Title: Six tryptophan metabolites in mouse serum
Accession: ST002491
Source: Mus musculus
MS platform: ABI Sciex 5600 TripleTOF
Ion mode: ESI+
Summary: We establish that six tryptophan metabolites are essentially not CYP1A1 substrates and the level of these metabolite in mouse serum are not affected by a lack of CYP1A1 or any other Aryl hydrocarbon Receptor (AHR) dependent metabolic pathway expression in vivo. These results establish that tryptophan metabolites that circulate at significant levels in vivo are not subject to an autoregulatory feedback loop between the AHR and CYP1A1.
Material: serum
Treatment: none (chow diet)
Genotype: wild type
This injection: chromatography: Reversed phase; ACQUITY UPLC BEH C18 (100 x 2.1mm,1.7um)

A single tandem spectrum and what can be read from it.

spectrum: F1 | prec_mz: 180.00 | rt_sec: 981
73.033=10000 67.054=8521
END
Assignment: Reads as inorganic or metal-containing ion. A better scan would help confirm this.
